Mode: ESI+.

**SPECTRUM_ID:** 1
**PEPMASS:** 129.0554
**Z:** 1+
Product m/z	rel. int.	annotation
43.0170	14.6	C2H3O+
45.0328	12.2	C2H5O+
53.0379	3.6
55.0175	100.0	C3H3O+
55.0539	10.1	C4H7+
67.0538	5.1	C5H7+
71.0486	3.5
73.0278	5.2	C3H5O2+
83.0486	22.7	C5H7O+
ID: C6H9O3+; most likely C6H8O3 as [M+H]+. No structure assigned. Retention time: 1.4 min.

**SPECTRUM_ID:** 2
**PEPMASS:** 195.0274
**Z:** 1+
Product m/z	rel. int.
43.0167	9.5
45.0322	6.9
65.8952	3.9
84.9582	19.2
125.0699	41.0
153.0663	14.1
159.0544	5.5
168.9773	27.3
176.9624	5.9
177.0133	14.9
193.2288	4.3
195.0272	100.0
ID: Best ion formula, uncertain: C7H8NaO5+. Another ion of the same compound would help confirm this. Retention time: 1.5 min.

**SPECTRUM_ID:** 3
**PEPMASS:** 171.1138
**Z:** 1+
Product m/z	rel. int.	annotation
43.0530	10.3	C3H7+
44.0482	8.7	C2H6N+
55.0535	24.2	C4H7+
67.0530	6.4	C5H7+
70.0289	6.5	C3H4NO+
70.0639	14.1	C4H8N+
72.0440	14.1	C3H6NO+
72.0802	100.0	C4H10N+
73.0274	6.9	C3H5O2+
83.0132	15.4	C4H3O2+
83.0484	10.0	C5H7O+
84.0813	11.4	C5H10N+
87.0548	7.1	C3H7N2O+
97.0281	6.6	C5H5O2+
98.0959	12.7	C6H12N+
100.0748	12.5	C5H10NO+
120.9529	10.4
129.1020	23.1	C6H13N2O+
ID: C8H15N2O2+; most likely C8H14N2O2 as [M+H]+. No structure assigned. Retention time: 1.8 min.
Ranked candidates for C8H14N2O2 [M+H]+: 2-methyl-5-propan-2-yl-2,5-dihydropyrazine-3,6-diol, CC1N=C(O)C(C(C)C)N=C1O (0.32) | N-[(4,4-dimethyl-5H-1,3-oxazol-2-yl)methyl]acetamide, CC(=O)NCC1=NC(C)(C)CO1 (0.03) | not listed (0.65)

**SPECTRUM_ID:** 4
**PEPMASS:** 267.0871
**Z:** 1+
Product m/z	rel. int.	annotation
55.0175	100.0	C3H3O+
81.0700	30.2	C6H9+
120.0454	15.1
121.0638	36.2	C8H9O+
131.0005	12.4
131.0336	16.5	C5H7O4+
131.0491	14.2	C9H7O+
132.0562	20.2
149.0603	32.5	C9H9O2+
152.0164	18.9
157.0638	36.1	C11H9O+
164.9240	13.5
177.0544	16.6	C10H9O3+
182.0254	20.2
198.9316	54.9
203.0693	20.0	C12H11O3+
205.0431	13.2
212.9471	22.7
ID: Best ion formula, uncertain: C13H15O6+. Retention time: 2.3 min.
Ranked candidates for C13H14O6 [M+H]+: C=CC(=O)OC12CC3CC(C1)C(=O)OC(C2)C(=O)O3 (0.09) | C=CC(=O)OCC(=O)OC1C2CC3C(=O)OC1C3C2 (0.08) | C=CC(=O)OC12CC3CC(C1)OC(=O)C(C2)C(=O)O3 (0.03) | not listed (0.80)

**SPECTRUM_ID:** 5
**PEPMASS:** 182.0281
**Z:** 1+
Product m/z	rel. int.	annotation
78.9646	7.0
98.9365	3.4
108.9417	8.2
120.0064	16.9
136.0209	4.0
136.0735	3.3
140.0246	8.0
140.9583	4.7
141.0505	4.8
146.0048	3.6
164.0164	100.0	C8H6NOS+
164.0687	5.5
164.8013	3.3
165.0219	4.6
ID: C8H8NO2S+; most likely C8H7NO2S as [M+H]+. No structure assigned. Retention time: 2.6 min.

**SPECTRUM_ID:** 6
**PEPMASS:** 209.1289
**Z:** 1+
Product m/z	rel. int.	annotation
57.0441	19.4	C2H5N2+
68.0489	55.1	C4H6N+
86.0961	100.0	C5H12N+
120.9949	8.9
137.9910	7.5
149.9057	6.3
153.1390	55.5	C9H17N2+
167.0683	6.3
179.9539	3.2
181.1338	69.8	C10H17N2O+
190.9344	4.2
191.9464	9.1
199.0238	13.4
209.1267	17.1	C11H17N2O2+ (precursor)
ID: Best ion formula, uncertain: C11H17N2O2+. Retention time: 2.8 min.

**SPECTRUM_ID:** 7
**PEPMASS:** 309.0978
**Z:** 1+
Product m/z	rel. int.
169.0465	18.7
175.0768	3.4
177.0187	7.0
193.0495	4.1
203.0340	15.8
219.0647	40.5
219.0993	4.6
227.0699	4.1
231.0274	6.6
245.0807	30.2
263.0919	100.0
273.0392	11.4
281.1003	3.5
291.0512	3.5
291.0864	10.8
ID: Best ion formula, uncertain: C13H18NaO7+. This scan alone may not settle the call. Retention time: 2.8 min.

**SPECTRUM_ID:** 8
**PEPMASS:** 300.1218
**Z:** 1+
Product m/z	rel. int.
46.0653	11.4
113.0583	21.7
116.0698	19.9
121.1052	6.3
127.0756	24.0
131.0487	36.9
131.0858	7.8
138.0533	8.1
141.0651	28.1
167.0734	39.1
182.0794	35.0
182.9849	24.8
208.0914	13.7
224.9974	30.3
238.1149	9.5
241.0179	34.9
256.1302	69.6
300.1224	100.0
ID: Precursor loses CO2 to 256.1302. Low-mass fragments fit 131.0858 C10H11+, 116.0698 C5H10NO2+, 46.0653 C2H8N+. No confident formula. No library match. Retention time: 3.2 min.

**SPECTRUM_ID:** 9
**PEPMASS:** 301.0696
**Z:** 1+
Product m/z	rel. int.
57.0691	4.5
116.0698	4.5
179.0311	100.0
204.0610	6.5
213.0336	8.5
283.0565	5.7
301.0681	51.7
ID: Tentative formulas, best first: C10H14N4O5P+ (score 0.17, explains 89%). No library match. Retention time: 3.3 min.

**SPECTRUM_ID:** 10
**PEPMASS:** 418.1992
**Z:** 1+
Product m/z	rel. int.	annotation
86.0962	11.0	C5H12N+
102.0558	7.2	C4H8NO2+
132.1009	8.2	C6H14NO2+
140.0408	7.8
144.0815	5.9	C10H10N+
147.1177	6.2	C11H15+
152.0802	5.0	C7H10N3O+
168.0729	5.4
194.0829	68.9
194.9563	6.9
203.0715	8.3
208.0973	7.7	C11H14NO3+
262.0524	5.8
265.1548	19.3	C14H21N2O3+
278.0318	6.1
282.1796	11.5	C14H24N3O3+
340.1672	4.5	C19H22N3O3+
418.1986	100.0	C21H28N3O6+ (precursor)
ID: Best ion formula, uncertain: C21H28N3O6+. Retention time: 3.4 min.
Ranked candidates for C21H27N3O6 [M+H]+: O=C(NCCCCNCCCNC(=O)c1cccc(O)c1O)c1cccc(O)c1O (0.32) | mygalin, O=C(NCCCCNCCCNC(=O)c1cc(O)ccc1O)c1cc(O)ccc1O (0.08) | not listed (0.60)

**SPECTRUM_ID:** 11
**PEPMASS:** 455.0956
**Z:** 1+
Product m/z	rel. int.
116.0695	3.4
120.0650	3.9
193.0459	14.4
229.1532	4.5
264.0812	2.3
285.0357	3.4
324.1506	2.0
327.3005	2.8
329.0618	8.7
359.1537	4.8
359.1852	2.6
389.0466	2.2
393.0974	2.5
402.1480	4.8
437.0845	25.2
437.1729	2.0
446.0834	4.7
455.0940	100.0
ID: Low-mass fragments fit 120.0650 C4H10NO3+, 116.0695 C5H10NO2+. Tentative formulas, best first: C19H23N2O7S2+ (score 0.15, explains 63%). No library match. Retention time: 3.5 min.

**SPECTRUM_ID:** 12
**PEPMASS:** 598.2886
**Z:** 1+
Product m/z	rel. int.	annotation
86.0960	27.0	C5H12N+
120.0802	31.1	C8H10N+
160.0720	5.7	C5H10N3O3+
175.0870	4.8	C10H11N2O+
247.1302	9.5
262.1221	4.9	C18H16NO+
288.0850	6.6
307.1448	13.7
324.1699	6.6	C19H22N3O2+
352.1667	100.0
353.8083	6.0
394.1968	7.4
413.0676	4.2	C18H13N4O8+
437.2530	9.3
465.2510	12.8
491.2690	5.3
580.2763	4.4	C30H38N5O7+
598.2857	26.6	C30H40N5O8+ (precursor)
ID: C30H40N5O8+; most likely C30H39N5O8 as [M+H]+. No structure assigned. Class: Polypeptides. This scan alone may not settle the call. Retention time: 3.7 min.
Ranked candidates for C30H39N5O8 [M+H]+: CC(C)CC(NC(=O)CNC(=O)C(N)Cc1ccccc1)C(=O)NC(Cc1ccccc1)C(=O)NC(CC(=O)O)C(=O)O (in silico) (0.16) | not listed (0.84)

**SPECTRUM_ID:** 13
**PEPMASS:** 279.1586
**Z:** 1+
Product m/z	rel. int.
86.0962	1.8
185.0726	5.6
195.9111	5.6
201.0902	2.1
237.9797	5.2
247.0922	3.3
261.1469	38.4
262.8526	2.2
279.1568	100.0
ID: Precursor loses H2O to 261.1469. Tentative formulas, best first: C10H24N4O3P+ (score 0.54, explains 60%); C16H23O4+ (score 0.25, explains 38%). The first would be C10H23N4O3P as [M+H]+. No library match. Retention time: 4.2 min.

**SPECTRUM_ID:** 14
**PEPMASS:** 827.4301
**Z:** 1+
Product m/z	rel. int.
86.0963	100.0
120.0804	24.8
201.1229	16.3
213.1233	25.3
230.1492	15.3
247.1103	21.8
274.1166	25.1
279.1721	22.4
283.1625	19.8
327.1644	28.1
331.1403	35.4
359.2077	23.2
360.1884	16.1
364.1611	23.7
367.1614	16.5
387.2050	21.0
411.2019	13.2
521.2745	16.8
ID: Low-mass fragments fit 120.0804 C8H10N+, 86.0963 C5H12N+. Commonly read as 120.0804 (phenylalanine immonium), 86.0963 (leucine or isoleucine immonium), though other structures fit. No confident formula. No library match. Retention time: 4.4 min.

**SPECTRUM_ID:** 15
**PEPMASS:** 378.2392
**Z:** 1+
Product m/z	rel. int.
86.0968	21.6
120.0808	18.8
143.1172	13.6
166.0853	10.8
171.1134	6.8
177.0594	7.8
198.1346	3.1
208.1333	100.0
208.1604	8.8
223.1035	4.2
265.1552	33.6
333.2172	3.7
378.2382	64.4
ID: Low-mass fragments fit 120.0808 C8H10N+, 86.0968 C5H12N+. Commonly read as 120.0808 (phenylalanine immonium), 86.0968 (leucine or isoleucine immonium), though other structures fit. Tentative formulas, best first: C20H32N3O4+ (score 0.27, explains 76%). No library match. Retention time: 4.4 min.

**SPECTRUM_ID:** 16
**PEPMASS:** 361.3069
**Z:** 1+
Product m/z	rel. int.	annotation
43.0550	10.6	C3H7+
44.0494	15.4	C2H6N+
60.0441	100.0	C2H6NO+
67.0531	20.7	C5H7+
69.0688	34.5	C5H9+
70.0282	32.4	C3H4NO+
81.0697	23.2	C6H9+
85.0278	16.5	C4H5O2+
87.0544	16.4	C3H7N2O+
93.0694	10.1	C7H9+
94.0624	12.1
97.0993	18.9	C7H13+
107.0834	17.5
112.0757	17.1	C6H10NO+
151.0752	17.8	C9H11O2+
198.0924	15.2
207.2070	14.7
266.2479	24.1	C17H32NO+
ID: Best ion formula, uncertain: C19H41N2O4+. This scan alone may not settle the call. Retention time: 4.5 min.

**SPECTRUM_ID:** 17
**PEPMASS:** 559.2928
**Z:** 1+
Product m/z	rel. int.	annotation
105.0694	79.6	C8H9+
106.0651	51.5	C7H8N+
131.0492	43.7	C9H7O+
148.0749	27.1	C9H10NO+
189.1027	93.1	C11H13N2O+
206.1185	62.6	C12H16NO2+
207.1119	37.1	C11H15N2O2+
230.1165	28.8	C14H16NO2+
236.1057	31.1	C16H14NO+
248.1275	53.2	C14H18NO3+
265.1555	82.4
278.1180	92.6	C18H16NO2+
279.1153	32.4	C22H15+
291.1329	48.5	C15H19N2O4+
321.1251	48.2
337.1556	31.9
454.2335	86.2
559.2901	100.0	C32H39N4O5+ (precursor)
ID: C32H39N4O5+; most likely C32H38N4O5 as [M+H]+. No structure assigned. Retention time: 4.5 min.
Ranked candidates for C32H38N4O5 [M+H]+: CC(C)C(NC(=O)CC(NC(=O)CC(NC(=O)CC(N)c1ccccc1)c1ccccc1)c1ccccc1)C(=O)O (in silico) (0.20) | not listed (0.80)

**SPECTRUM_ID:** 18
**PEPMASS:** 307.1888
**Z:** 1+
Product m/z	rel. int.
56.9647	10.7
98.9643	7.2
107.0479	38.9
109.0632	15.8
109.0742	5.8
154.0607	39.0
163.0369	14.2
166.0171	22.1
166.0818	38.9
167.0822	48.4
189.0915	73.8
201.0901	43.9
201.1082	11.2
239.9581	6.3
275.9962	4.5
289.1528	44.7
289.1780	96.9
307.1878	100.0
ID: No confident formula. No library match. Retention time: 4.7 min.

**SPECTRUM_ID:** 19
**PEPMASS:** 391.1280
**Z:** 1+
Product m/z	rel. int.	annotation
120.0493	5.9
165.0768	4.3
179.0695	4.7	C10H11O3+
186.2207	12.9
193.0718	69.8	C11H10N2Na+
194.0750	33.1
198.1286	7.1	C14H16N+
201.1472	4.1
202.0468	6.6	C9H9NNaO3+
204.0633	9.6
211.1100	4.5
289.0948	7.6
320.1931	4.2
322.1312	38.6
323.1323	95.5
347.1393	4.0
363.1313	10.7	C19H20N2NaO4+
391.1258	100.0	C20H20N2NaO5+ (precursor)
ID: C20H20N2NaO5+; most likely C20H20N2O5 as [M+Na]+. No structure assigned. Another ion of the same compound would help confirm this. Retention time: 4.9 min.

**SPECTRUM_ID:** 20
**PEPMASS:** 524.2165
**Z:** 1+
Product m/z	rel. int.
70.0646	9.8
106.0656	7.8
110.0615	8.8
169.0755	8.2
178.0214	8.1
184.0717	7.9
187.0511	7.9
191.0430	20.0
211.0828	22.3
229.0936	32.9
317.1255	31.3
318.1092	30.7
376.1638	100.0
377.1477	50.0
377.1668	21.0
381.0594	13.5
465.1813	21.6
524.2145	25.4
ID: Low-mass fragments fit 106.0656 C7H8N+, 70.0646 C4H8N+. No confident formula. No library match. Retention time: 5.0 min.

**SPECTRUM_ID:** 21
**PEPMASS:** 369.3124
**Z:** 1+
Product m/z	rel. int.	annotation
44.0491	13.9	C2H6N+
55.0174	4.4	C3H3O+
55.0534	9.2	C4H7+
56.0481	4.0	C3H6N+
57.0449	4.8	C2H5N2+
59.0598	18.5	C2H7N2+
70.0285	100.0	C3H4NO+
71.0593	31.5	C3H7N2+
79.0536	3.5
81.0702	13.0	C6H9+
82.0282	42.8	C4H4NO+
83.0485	6.6	C5H7O+
84.0435	7.3	C4H6NO+
93.0689	5.4	C7H9+
97.1004	3.7
98.0592	4.3	C5H8NO+
99.0545	61.1	C4H7N2O+
209.1063	3.5
ID: Best ion formula, uncertain: C21H41N2O3+. Retention time: 5.1 min.

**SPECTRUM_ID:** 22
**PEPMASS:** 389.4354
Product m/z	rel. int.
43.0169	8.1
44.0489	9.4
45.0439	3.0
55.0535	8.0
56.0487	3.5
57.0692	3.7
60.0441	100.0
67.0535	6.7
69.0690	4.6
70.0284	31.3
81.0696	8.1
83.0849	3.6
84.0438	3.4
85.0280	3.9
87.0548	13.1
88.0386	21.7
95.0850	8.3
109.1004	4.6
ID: Low-mass fragments fit 88.0386 C3H6NO2+, 87.0548 C3H7N2O+, 81.0696 C6H9+, 70.0284 C3H4NO+, 60.0441 C2H6NO+, 55.0535 C4H7+, 44.0489 C2H6N+, 43.0169 C2H3O+. No confident formula. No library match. Retention time: 5.3 min.

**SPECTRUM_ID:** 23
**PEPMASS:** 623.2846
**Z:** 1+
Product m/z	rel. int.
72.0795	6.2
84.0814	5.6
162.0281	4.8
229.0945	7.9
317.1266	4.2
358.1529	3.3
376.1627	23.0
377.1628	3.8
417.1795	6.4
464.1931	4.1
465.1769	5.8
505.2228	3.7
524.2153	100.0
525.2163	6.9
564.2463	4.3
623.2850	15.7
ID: Low-mass fragments fit 84.0814 C5H10N+, 72.0795 C4H10N+. No confident formula. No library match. Retention time: 5.3 min.

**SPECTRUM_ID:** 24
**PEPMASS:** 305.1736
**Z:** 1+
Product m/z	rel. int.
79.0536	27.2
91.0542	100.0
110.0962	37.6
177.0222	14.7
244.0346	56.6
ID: Low-mass fragments fit 110.0962 C7H12N+, 91.0542 C7H7+. Commonly read as 91.0542 (benzyl or tropylium), though other structures fit. No confident formula. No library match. Retention time: 5.3 min.

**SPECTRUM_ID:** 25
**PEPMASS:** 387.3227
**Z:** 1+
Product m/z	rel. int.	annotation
43.0172	6.7	C2H3O+
44.0493	20.6	C2H6N+
46.0280	6.2	CH4NO+
57.0329	22.5	C3H5O+
57.0691	8.0	C4H9+
60.0441	100.0	C2H6NO+
67.0532	19.2	C5H7+
69.0692	19.9	C5H9+
70.0285	56.6	C3H4NO+
70.0654	6.7	C4H8N+
81.0699	11.0	C6H9+
87.0546	30.2	C3H7N2O+
88.0387	67.1	C3H6NO2+
93.0690	6.8	C7H9+
95.0844	11.3	C7H11+
111.0428	6.6	C6H7O2+
111.1159	6.2	C8H15+
292.2654	9.6
ID: Best ion formula, uncertain: C21H43N2O4+. Retention time: 5.5 min.

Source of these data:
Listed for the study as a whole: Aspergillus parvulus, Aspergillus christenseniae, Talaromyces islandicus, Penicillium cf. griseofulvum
MS platform: 6545 Q-TOF LC/MS
Data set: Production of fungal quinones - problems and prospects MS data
Keywords: Penicillium, quinones, toluquinone, terreic acid, anthraquinones
Accession: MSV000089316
